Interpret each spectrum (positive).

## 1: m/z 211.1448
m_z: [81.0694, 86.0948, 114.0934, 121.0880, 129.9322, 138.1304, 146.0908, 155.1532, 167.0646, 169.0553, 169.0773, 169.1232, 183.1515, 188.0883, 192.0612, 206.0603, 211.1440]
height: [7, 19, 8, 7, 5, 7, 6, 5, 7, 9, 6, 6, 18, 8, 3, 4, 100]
Best ion formula, uncertain: C11H19N2O2+. It comes off at 185 s.

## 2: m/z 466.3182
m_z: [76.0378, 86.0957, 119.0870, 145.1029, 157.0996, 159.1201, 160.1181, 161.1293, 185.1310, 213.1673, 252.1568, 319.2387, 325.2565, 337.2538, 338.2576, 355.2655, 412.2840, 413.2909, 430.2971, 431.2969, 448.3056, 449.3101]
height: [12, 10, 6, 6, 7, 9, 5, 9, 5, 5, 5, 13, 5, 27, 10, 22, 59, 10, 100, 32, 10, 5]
[M+H]+ of C26H43NO6; a weak lead is glycohyocholic acid, CC(CCC(=O)NCC(=O)O)C1CCC2C3C(O)C(O)C4CC(O)CCC4(C)C3CCC12C or something close to it. Class: Steroids and steroid derivatives. It comes off at 185 s.
Annotated peaks: 86.0957 C5H12N+; 157.0996 C12H13+; 185.1310 C14H17+; 319.2387 C24H31+ (C2H13NO6 lost); 337.2538 C24H33O+ (C2H11NO5 lost); 412.2840 C26H38NO3+ (3 H2O lost); 430.2971 C26H40NO4+ (2 H2O lost); 448.3056 C26H42NO5+ (H2O lost)

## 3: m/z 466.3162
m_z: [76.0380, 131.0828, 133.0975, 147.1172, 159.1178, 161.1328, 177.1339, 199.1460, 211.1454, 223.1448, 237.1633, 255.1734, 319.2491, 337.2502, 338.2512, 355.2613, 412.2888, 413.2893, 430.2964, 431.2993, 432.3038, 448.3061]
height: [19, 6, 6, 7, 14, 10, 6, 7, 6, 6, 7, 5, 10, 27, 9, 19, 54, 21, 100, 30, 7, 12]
[M+H]+ of C26H43NO6; a weak lead is glycohyocholic acid, CC(CCC(=O)NCC(=O)O)C1CCC2C3C(O)C(O)C4CC(O)CCC4(C)C3CCC12C or something close to it. Class: Steroids and steroid derivatives. It comes off at 186 s.
Annotated peaks: 76.0380 C2H6NO2+; 147.1172 C11H15+; 161.1328 C12H17+; 199.1460 C15H19+; 237.1633 C18H21+; 255.1734 C18H23O+; 337.2502 C24H33O+ (C2H11NO5 lost); 355.2613 C24H35O2+ (C2H9NO4 lost); 430.2964 C26H40NO4+ (2 H2O lost); 448.3061 C26H42NO5+ (H2O lost)

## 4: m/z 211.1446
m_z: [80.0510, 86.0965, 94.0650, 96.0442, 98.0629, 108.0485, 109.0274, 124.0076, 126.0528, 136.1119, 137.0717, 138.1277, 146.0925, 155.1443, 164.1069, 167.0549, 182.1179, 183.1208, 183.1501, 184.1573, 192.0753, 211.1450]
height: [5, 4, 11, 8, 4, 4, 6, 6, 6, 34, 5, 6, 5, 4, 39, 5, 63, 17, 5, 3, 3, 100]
Likely formula C11H18N2O2 ([M+H]+, ion C11H19N2O2+). It comes off at 186 s.
Annotated peaks: 86.0965 C5H12N+ (C6H7NO2 lost); 94.0650 C6H8N+ (C5H11NO2 lost); 96.0442 C5H6NO+ (C6H13NO lost); 109.0274 C6H5O2+ (C5H14N2 lost); 136.1119 C9H14N+ (C2H5NO2 lost); 137.0717 C7H9N2O+ (C4H10O lost); 138.1277 C9H16N+ (C2H3NO2 lost); 164.1069 C10H14NO+ (CH5NO lost); 182.1179 C10H16NO2+ (CH3N lost); 211.1450 C11H19N2O2+ (precursor)

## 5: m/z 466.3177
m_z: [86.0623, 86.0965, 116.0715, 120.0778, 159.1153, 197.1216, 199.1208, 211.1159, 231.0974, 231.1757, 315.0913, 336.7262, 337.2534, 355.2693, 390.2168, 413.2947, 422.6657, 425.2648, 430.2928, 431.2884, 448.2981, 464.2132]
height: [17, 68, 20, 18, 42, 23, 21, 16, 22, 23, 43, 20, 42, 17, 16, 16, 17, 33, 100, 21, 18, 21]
Best ion formula, uncertain: C26H44NO6+. It comes off at 187 s.

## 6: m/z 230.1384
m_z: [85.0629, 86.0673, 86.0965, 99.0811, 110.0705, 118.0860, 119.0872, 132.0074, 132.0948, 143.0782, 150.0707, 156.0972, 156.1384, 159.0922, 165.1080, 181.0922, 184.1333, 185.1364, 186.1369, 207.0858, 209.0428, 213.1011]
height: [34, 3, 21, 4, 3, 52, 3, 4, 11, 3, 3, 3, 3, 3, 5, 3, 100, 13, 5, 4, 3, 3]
Likely formula C11H19NO4 ([M+H]+, ion C11H20NO4+). Class: Carboxylic acids and derivatives. This scan alone may not settle the call. It comes off at 189 s.
Annotated peaks: 86.0965 C5H12N+ (C6H8O4 lost); 99.0811 C6H11O+ (C5H9NO3 lost); 118.0860 C5H12NO2+ (C6H8O2 lost); 184.1333 C10H18NO2+ (CH2O2 lost)

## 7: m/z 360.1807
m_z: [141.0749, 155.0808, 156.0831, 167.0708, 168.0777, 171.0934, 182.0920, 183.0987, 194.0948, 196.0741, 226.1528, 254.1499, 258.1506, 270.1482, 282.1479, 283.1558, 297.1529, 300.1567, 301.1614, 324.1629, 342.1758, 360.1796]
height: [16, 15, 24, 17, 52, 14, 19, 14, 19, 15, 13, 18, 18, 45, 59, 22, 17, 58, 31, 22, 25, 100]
Likely formula C20H25NO5 ([M+H]+, ion C20H26NO5+). It comes off at 190 s.
Structure candidates for C20H25NO5 [M+H]+, most likely first: CCC(C)C=C(C)C=Cc1cc2c(cn1)C(=O)C(C)(O)C2(O)C(=O)OC (20%); C=CCCC12c3cc(OC)c(OC)cc3CCN1C(=O)CC2OC(C)=O (3%); COCC(=O)N(c1c(C)c(C)cc2ccccc12)C(CCO)C(=O)OC (3%); something else (74%)
Annotated peaks: 167.0708 C9H11O3+ (C11H15NO2 lost); 168.0777 C9H12O3+•; 182.0920 C10H14O3+•; 194.0948 C14H12N+ (C6H14O5 lost); 196.0741 C13H10NO+ (C7H16O4 lost); 254.1499 C14H22O4+•; 270.1482 C17H20NO2+ (C3H6O3 lost); 282.1479 C18H20NO2+ (C2H6O3 lost); 283.1558 C18H21NO2+•; 300.1567 C18H22NO3+ (C2H4O2 lost); 360.1796 C20H26NO5+ (precursor)

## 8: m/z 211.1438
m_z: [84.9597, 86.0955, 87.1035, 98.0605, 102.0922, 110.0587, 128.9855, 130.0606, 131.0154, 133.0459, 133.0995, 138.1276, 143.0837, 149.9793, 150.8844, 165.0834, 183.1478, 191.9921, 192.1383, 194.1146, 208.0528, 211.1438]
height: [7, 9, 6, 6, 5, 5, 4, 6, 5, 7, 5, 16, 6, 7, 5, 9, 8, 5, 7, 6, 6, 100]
Composition C11H19N2O2+; not identified further. It comes off at 191 s.

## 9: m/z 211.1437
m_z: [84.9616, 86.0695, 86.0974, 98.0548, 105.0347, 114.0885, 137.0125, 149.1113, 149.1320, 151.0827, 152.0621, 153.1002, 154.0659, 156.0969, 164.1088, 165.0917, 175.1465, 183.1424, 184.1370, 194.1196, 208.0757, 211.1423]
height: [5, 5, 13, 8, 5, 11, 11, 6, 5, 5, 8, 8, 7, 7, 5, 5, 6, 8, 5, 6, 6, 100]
Likely formula C11H18N2O2 ([M+H]+, ion C11H19N2O2+). It comes off at 192 s.

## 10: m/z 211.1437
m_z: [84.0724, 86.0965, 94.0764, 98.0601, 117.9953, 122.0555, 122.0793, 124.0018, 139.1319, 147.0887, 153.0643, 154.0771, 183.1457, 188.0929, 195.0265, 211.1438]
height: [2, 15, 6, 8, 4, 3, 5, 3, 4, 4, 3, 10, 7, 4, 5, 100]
[M+H]+ of C11H18N2O2; a weak lead is Cyclo(proline-leucine), CC(C)CC1NC(=O)C2CCCN2C1=O or something close to it. It comes off at 193 s.

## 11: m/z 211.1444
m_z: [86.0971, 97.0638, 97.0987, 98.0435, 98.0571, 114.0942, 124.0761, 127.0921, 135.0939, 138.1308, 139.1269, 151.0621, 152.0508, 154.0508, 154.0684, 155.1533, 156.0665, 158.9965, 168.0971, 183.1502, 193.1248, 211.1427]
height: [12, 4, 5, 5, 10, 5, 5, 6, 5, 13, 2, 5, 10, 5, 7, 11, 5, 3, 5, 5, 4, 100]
Composition C11H19N2O2+; not identified further. It comes off at 194 s.

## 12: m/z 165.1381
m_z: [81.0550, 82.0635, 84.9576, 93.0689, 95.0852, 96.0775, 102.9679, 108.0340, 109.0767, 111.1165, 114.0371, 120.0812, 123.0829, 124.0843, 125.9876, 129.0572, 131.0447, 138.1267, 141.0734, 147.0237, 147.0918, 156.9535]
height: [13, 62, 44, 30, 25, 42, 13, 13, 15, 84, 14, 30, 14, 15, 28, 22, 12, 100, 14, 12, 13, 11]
Composition C10H17N2+; not identified further. This scan alone may not settle the call. Some main peaks are unassigned, so the spectrum may be mixed. It comes off at 196 s.

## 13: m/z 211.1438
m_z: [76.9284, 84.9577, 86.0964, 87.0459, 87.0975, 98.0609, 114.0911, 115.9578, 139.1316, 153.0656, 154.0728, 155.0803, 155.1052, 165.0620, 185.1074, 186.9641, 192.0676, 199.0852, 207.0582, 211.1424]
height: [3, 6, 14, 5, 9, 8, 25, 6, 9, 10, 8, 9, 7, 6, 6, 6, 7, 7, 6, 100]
[M+H]+ of C11H18N2O2; a weak lead is Cyclo(proline-leucine), CC(C)CC1NC(=O)C2CCCN2C1=O or something close to it. It comes off at 198 s.
Structure candidates for C11H18N2O2 [M+H]+, most likely first: Cyclo(proline-leucine), CC(C)CC1NC(=O)C2CCCN2C1=O (43%); something else (57%)
Annotated peaks: 86.0964 C5H12N+ (C6H7NO2 lost); 98.0609 C5H8NO+ (C6H11NO lost); 114.0911 C6H12NO+ (C5H7NO lost); 153.0656 C7H9N2O2+ (C4H10 lost); 154.0728 C7H10N2O2+•; 155.0803 C7H11N2O2+ (C4H8 lost); 155.1052 C9H15O2+ (C2H4N2 lost); 211.1424 C11H19N2O2+ (precursor)

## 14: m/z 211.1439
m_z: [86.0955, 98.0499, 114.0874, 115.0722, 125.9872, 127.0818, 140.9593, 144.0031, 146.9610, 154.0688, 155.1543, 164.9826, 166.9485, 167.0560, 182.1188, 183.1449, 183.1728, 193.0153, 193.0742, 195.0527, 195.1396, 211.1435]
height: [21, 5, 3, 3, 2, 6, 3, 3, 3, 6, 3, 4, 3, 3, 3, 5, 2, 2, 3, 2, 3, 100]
Likely formula C11H18N2O2 ([M+H]+, ion C11H19N2O2+). It comes off at 199 s.

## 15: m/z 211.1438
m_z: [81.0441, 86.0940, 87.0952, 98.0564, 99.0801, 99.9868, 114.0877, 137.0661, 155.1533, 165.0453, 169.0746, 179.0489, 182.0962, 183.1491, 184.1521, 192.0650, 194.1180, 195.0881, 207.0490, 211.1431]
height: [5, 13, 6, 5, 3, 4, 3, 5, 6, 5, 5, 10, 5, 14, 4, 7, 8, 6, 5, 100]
Likely formula C11H18N2O2 ([M+H]+, ion C11H19N2O2+). It comes off at 199 s.

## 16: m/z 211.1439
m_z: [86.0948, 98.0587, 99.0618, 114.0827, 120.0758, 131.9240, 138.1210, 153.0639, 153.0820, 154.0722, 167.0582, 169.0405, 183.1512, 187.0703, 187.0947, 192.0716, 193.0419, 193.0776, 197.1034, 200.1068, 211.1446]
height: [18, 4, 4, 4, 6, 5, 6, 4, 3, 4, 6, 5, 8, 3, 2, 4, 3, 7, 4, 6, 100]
Likely formula C11H18N2O2 ([M+H]+, ion C11H19N2O2+). It comes off at 200 s.

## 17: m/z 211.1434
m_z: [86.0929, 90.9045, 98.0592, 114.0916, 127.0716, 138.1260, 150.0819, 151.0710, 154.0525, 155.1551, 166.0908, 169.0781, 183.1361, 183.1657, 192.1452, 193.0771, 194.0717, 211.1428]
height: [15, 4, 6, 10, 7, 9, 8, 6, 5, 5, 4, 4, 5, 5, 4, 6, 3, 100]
Best ion formula, uncertain: C11H19N2O2+. It comes off at 201 s.

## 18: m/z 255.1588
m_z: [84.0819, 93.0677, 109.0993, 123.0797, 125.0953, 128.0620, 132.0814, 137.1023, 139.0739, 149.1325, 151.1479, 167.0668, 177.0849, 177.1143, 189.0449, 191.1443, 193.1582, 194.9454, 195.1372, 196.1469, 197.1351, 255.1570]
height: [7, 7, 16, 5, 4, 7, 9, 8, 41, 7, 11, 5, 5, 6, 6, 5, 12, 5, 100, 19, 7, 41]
Likely formula C14H22O4 ([M+H]+, ion C14H23O4+). This scan alone may not settle the call. It comes off at 203 s.
Annotated peaks: 123.0797 C8H11O+ (C6H12O3 lost); 125.0953 C8H13O+ (C6H10O3 lost); 139.0739 C8H11O2+ (C6H12O2 lost); 149.1325 C11H17+ (C3H6O4 lost); 151.1479 C11H19+ (C3H4O4 lost); 193.1582 C13H21O+ (CH2O3 lost); 195.1372 C12H19O2+ (C2H4O2 lost); 255.1570 C14H23O4+ (precursor)

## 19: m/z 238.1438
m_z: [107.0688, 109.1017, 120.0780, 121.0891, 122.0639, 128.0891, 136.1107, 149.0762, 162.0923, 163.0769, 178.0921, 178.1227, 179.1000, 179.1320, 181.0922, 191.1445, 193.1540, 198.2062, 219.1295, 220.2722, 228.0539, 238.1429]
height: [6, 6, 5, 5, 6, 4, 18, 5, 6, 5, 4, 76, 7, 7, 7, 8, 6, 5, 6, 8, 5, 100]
Best ion formula, uncertain: C13H20NO3+. It comes off at 203 s.
Annotated peaks: 107.0688 C4H11O3+ (C9H9N lost); 109.1017 C8H13+ (C5H7NO3 lost); 136.1107 C9H14N+ (C4H6O3 lost); 178.1227 C11H16NO+ (C2H4O2 lost); 238.1429 C13H20NO3+ (precursor)

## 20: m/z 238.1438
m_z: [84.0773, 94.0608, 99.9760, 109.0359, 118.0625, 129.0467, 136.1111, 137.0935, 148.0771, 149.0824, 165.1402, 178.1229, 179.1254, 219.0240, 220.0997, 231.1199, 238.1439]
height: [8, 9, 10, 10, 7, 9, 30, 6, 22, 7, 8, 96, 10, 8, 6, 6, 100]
Likely formula C13H19NO3 ([M+H]+, ion C13H20NO3+). This scan alone may not settle the call. It comes off at 204 s.
Annotated peaks: 136.1111 C9H14N+ (C4H6O3 lost); 178.1229 C11H16NO+ (C2H4O2 lost); 238.1439 C13H20NO3+ (precursor)

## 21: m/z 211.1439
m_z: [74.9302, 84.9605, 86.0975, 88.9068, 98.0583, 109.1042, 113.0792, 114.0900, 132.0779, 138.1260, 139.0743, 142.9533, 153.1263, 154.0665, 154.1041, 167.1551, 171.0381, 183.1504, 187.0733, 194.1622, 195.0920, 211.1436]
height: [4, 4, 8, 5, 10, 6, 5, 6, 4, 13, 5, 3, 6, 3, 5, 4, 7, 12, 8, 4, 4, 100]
Composition C11H19N2O2+; not identified further. This scan alone may not settle the call. It comes off at 205 s.

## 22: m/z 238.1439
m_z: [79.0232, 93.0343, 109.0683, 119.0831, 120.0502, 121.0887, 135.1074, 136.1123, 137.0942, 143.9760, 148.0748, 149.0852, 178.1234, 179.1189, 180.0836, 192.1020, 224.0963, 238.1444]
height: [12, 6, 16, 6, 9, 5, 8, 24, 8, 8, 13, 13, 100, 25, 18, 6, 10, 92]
Likely formula C13H19NO3 ([M+H]+, ion C13H20NO3+). It comes off at 206 s.
Annotated peaks: 93.0343 C6H5O+ (C7H15NO2 lost); 136.1123 C9H14N+ (C4H6O3 lost); 148.0748 C9H10NO+ (C4H10O2 lost); 178.1234 C11H16NO+ (C2H4O2 lost); 192.1020 C11H14NO2+ (C2H6O lost); 238.1444 C13H20NO3+ (precursor)

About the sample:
Source given for the study: Homo sapiens
MS platform: maXis
Run details: method: C18 reverse phase, positive ESI, maXis Impact HD; setting: aerobic; medium: reinforced clostridial medium; material: culture supernatant; extract: SPE, 100% methanol elution; strain: Staphylococcus lugdunensis M23590
Data set: HMP cultures full set
Tags: bacteria, cultures, gut
